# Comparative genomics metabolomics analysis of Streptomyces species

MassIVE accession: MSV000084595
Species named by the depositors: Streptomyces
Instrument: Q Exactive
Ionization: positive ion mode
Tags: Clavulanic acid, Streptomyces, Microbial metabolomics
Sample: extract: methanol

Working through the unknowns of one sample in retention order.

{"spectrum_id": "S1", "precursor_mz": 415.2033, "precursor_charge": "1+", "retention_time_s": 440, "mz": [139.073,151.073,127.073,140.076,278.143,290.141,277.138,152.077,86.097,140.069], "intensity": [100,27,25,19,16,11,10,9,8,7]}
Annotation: By mass alone: 86.097 C5H12N+.

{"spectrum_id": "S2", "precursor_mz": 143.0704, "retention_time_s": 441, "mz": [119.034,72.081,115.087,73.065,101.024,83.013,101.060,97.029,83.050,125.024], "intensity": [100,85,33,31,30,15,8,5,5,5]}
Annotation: Ion formula C7H11O3+; adduct and structure open. Some main peaks are unassigned, so the spectrum may be mixed.

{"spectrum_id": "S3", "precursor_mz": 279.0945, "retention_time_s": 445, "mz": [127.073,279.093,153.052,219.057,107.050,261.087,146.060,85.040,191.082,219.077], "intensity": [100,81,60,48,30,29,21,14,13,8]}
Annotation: Best ion formula, uncertain: C18H16OP+. A better scan would help confirm this. Some main peaks are unassigned, so the spectrum may be mixed.

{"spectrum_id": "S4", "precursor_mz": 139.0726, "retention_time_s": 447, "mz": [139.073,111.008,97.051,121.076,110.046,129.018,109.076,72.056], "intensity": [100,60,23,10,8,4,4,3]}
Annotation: Ion formula C6H12NaO2+; adduct and structure open. This ion alone may not settle the call.

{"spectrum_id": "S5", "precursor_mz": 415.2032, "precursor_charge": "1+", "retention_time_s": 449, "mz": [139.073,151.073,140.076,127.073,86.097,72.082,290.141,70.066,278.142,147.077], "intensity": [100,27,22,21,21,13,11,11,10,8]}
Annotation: By mass alone: 147.077 C5H11N2O3+, 86.097 C5H12N+, 72.082 C4H10N+, 70.066 C4H8N+.

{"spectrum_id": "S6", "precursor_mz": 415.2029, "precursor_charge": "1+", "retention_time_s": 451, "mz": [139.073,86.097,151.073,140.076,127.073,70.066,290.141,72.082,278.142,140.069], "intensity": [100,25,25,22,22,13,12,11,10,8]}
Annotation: By mass alone: 86.097 C5H12N+, 72.082 C4H10N+, 70.066 C4H8N+.

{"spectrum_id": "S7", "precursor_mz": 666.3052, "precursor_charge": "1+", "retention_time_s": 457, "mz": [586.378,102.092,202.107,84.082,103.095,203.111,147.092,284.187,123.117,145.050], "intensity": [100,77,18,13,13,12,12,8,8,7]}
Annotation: By mass alone: 147.092 C9H11N2+, 123.117 C9H15+, 102.092 C5H12NO+, 84.082 C5H10N+.

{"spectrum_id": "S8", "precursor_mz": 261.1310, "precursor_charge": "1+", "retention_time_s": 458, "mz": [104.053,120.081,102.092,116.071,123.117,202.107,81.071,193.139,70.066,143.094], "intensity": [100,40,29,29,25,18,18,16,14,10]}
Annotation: By mass alone: 123.117 C9H15+, 120.081 C8H10N+, 116.071 C5H10NO2+, 102.092 C5H12NO+, 81.071 C6H9+, 70.066 C4H8N+.

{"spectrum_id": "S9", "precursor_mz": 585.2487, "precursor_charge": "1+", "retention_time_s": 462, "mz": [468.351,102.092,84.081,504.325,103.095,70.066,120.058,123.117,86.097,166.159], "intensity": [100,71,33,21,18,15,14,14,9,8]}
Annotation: By mass alone: 166.159 C11H20N+, 123.117 C9H15+, 102.092 C5H12NO+, 86.097 C5H12N+, 84.081 C5H10N+, 70.066 C4H8N+.

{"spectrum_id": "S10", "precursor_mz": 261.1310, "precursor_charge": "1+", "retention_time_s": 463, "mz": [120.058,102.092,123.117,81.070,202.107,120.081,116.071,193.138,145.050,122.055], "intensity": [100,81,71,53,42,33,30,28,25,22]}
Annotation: By mass alone: 123.117 C9H15+, 120.081 C8H10N+, 116.071 C5H10NO2+, 102.092 C5H12NO+, 81.070 C6H9+.

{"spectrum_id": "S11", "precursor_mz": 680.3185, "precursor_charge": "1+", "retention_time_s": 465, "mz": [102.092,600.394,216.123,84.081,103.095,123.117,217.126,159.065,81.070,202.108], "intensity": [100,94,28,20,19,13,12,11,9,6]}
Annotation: By mass alone: 123.117 C9H15+, 102.092 C5H12NO+, 84.081 C5H10N+, 81.070 C6H9+.

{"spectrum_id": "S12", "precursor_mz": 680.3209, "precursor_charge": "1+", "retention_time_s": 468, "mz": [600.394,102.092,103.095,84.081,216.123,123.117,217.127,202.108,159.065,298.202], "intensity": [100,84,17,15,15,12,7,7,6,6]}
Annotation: By mass alone: 123.117 C9H15+, 102.092 C5H12NO+, 84.081 C5H10N+.

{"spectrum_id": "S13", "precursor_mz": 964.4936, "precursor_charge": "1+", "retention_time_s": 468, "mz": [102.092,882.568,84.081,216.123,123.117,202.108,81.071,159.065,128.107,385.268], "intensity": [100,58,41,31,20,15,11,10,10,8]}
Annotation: By mass alone: 128.107 C7H14NO+, 123.117 C9H15+, 102.092 C5H12NO+, 84.081 C5H10N+, 81.071 C6H9+.

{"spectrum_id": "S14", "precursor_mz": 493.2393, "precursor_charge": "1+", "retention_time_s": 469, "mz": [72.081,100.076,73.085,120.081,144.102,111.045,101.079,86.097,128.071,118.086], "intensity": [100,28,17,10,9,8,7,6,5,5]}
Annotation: By mass alone: 144.102 C7H14NO2+, 120.081 C8H10N+, 111.045 C6H7O2+, 100.076 C5H10NO+, 86.097 C5H12N+, 72.081 C4H10N+. Candidate ion formulas, none certain: C21H37N2O11+ (76% of fragment height).

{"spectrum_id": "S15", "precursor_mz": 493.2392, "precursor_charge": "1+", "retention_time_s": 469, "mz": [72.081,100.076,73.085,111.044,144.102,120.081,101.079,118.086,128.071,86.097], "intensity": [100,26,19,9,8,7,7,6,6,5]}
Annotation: By mass alone: 144.102 C7H14NO2+, 128.071 C6H10NO2+, 120.081 C8H10N+, 118.086 C5H12NO2+, 111.044 C6H7O2+, 100.076 C5H10NO+, 72.081 C4H10N+. Candidate ion formulas, none certain: C21H37N2O11+ (76% of fragment height).

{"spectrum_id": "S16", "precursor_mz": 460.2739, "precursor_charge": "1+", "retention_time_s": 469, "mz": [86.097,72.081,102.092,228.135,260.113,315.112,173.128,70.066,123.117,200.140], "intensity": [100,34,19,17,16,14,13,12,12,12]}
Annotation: Best ion formula, uncertain: C19H42NO11+. This spectrum alone may not be enough to confirm it.
Peaks: m/z 123.117 C9H15+

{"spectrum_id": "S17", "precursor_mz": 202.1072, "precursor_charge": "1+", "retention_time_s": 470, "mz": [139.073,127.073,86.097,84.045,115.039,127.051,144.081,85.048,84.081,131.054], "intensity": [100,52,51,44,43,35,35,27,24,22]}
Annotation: Best ion formula, uncertain: C9H16NO4+. This spectrum alone may not be enough to confirm it. Some main peaks are unassigned, so the spectrum may be mixed.

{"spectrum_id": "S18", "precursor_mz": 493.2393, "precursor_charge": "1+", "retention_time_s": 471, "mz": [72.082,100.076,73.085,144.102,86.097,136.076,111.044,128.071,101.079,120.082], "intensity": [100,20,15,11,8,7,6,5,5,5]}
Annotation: By mass alone: 144.102 C7H14NO2+, 136.076 C8H10NO+, 120.082 C8H10N+, 111.044 C6H7O2+, 100.076 C5H10NO+, 86.097 C5H12N+, 72.082 C4H10N+. Candidate ion formulas, none certain: C21H37N2O11+ (76% of fragment height).

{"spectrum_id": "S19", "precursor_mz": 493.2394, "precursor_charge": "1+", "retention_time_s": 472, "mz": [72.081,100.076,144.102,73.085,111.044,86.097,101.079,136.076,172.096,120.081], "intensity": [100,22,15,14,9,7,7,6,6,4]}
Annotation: By mass alone: 136.076 C8H10NO+, 111.044 C6H7O2+, 100.076 C5H10NO+, 86.097 C5H12N+, 72.081 C4H10N+.

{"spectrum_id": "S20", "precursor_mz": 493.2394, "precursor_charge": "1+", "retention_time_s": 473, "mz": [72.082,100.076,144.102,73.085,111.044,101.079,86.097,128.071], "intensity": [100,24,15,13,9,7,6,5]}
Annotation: By mass alone: 144.102 C7H14NO2+, 111.044 C6H7O2+, 100.076 C5H10NO+, 86.097 C5H12N+, 72.082 C4H10N+. Candidate ion formulas, none certain: C21H37N2O11+ (78% of fragment height).

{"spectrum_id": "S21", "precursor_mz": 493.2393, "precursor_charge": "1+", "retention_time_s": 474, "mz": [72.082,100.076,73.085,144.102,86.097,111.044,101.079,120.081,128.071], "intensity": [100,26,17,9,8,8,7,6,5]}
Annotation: By mass alone: 144.102 C7H14NO2+, 128.071 C6H10NO2+, 120.081 C8H10N+, 111.044 C6H7O2+, 100.076 C5H10NO+, 86.097 C5H12N+, 72.082 C4H10N+. Candidate ion formulas, none certain: C21H37N2O11+ (78% of fragment height).

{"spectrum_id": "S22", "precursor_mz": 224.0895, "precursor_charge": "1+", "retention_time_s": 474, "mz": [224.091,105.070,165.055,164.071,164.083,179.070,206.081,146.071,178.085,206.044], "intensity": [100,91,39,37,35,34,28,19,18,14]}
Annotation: Best ion formula, uncertain: C9H15NNaO4+.
Peaks: m/z 105.070 C8H9+ (loss of CH6NNaO4); m/z 164.071 C9H10NO2+ (loss of H5NaO2); m/z 165.055 C9H9O3+ (loss of H6NNaO); m/z 178.085 C8H13NNaO2+ (loss of CH2O2); m/z 224.091 precursor

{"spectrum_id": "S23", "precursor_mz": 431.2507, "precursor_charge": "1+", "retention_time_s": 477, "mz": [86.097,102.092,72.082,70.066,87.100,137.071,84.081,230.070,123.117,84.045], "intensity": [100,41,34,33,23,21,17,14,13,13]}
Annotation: Ion C19H35N4O7+, likely [M+H]+ of C19H34N4O7; structure open. A better scan would help confirm this.
Peaks: m/z 70.066 C4H8N+; m/z 72.082 C4H10N+; m/z 84.045 C4H6NO+; m/z 84.081 C5H10N+; m/z 86.097 C5H12N+; m/z 102.092 C5H12NO+; m/z 123.117 C9H15+; m/z 137.071 C7H9N2O+; m/z 230.070 C12H10N2O3+•

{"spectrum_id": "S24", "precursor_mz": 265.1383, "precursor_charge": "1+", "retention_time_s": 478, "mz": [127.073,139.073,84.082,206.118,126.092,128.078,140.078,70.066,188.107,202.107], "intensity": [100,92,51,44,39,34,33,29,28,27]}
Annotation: Best ion formula, uncertain: C7H13N12+. This spectrum alone may not be enough to confirm it. Some main peaks are unassigned, so the spectrum may be mixed.

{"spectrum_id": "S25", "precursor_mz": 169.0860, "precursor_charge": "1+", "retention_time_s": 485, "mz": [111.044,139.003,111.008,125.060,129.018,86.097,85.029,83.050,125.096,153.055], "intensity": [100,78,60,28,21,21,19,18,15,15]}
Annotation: Losses from the precursor: CO2 to 125.096. By mass alone: 153.055 C8H9O3+, 125.096 C8H13O+, 125.060 C7H9O2+, 111.044 C6H7O2+, 111.008 C5H3O3+, 85.029 C4H5O2+, 83.050 C5H7O+.

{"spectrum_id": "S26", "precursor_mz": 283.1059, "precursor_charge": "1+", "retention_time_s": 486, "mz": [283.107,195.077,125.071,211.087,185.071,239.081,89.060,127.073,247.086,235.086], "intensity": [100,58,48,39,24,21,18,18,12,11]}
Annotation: [M+Na]+ of C14H16N2O3; a weak lead is cyclo(tyrosyl-prolyl), O=C1NC(Cc2ccc(O)cc2)C(=O)N2CCCC12 or something close to it. This ion alone may not settle the call.
Peaks: m/z 125.071 C6H9N2O+ (loss of C8H7NaO2); m/z 185.071 C11H9N2O+ (loss of C3H7NaO2); m/z 195.077 C9H11N2O3+ (loss of C5H5Na); m/z 211.087 C13H11N2O+ (loss of CH5NaO2); m/z 283.107 precursor

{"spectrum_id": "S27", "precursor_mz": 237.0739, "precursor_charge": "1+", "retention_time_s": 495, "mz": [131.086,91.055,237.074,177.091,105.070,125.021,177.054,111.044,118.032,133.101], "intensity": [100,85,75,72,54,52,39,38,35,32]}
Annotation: Best ion formula, uncertain: C10H14NaO5+. This ion alone may not settle the call.
Peaks: m/z 91.055 C7H7+ (loss of C3H7NaO5); m/z 105.070 C8H9+ (loss of C2H5NaO5); m/z 111.044 C6H7O2+ (loss of C4H7NaO3); m/z 125.021 C4H6NaO3+ (loss of C6H8O2); m/z 237.074 precursor

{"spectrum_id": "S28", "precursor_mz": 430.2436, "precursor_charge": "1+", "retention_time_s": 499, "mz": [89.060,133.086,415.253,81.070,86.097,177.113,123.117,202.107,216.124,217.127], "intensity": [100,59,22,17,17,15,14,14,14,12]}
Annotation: Best ion formula, uncertain: C21H36NO8+. A better scan would help confirm this.
Peaks: m/z 81.070 C6H9+; m/z 86.097 C5H12N+; m/z 89.060 C4H9O2+; m/z 123.117 C9H15+; m/z 133.086 C6H13O3+; m/z 177.113 C8H17O4+; m/z 202.107 C9H16NO4+; m/z 216.124 C10H18NO4+

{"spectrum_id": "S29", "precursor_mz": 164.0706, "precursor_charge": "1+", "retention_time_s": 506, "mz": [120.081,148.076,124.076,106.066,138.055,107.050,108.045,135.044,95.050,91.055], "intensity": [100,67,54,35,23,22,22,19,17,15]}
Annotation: Best ion formula, uncertain: C9H10NO2+.
Peaks: m/z 91.055 C7H7+ (loss of C2H3NO2); m/z 95.050 C6H7O+ (loss of C3H3NO); m/z 106.066 C7H8N+ (loss of C2H2O2); m/z 107.050 C7H7O+ (loss of C2H3NO); m/z 108.045 C6H6NO+ (loss of C3H4O); m/z 120.081 C8H10N+ (loss of CO2); m/z 135.044 C8H7O2+ (loss of CH3N); m/z 138.055 C7H8NO2+ (loss of C2H2)

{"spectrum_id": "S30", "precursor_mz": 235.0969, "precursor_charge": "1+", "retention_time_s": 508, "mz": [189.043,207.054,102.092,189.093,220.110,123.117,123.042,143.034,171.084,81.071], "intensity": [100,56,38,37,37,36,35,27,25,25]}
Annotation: Losses from the precursor: CH2O2 to 189.093. By mass alone: 102.092 C5H12NO+, 81.071 C6H9+.

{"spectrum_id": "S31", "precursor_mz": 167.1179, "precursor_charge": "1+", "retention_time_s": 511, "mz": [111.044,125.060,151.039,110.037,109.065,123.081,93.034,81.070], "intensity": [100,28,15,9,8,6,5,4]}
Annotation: Best ion formula, uncertain: C9H15N2O+. A better scan would help confirm this. Some main peaks are unassigned, so the spectrum may be mixed.

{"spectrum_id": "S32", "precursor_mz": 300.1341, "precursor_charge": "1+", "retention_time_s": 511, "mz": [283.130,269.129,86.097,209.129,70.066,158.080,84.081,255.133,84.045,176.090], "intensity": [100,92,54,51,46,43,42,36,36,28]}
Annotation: Best ion formula, uncertain: C16H18N3O3+. This spectrum alone may not be enough to confirm it.

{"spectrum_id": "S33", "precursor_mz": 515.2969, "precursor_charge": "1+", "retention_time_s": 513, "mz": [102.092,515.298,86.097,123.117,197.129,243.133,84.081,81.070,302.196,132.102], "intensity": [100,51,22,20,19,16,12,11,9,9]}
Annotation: By mass alone: 132.102 C6H14NO2+, 123.117 C9H15+, 102.092 C5H12NO+, 86.097 C5H12N+, 84.081 C5H10N+, 81.070 C6H9+.

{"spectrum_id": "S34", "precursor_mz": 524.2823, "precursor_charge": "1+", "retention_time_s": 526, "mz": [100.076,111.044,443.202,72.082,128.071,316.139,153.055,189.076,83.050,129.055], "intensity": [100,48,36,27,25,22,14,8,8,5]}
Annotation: By mass alone: 153.055 C8H9O3+, 128.071 C6H10NO2+, 111.044 C6H7O2+, 100.076 C5H10NO+, 83.050 C5H7O+, 72.082 C4H10N+.
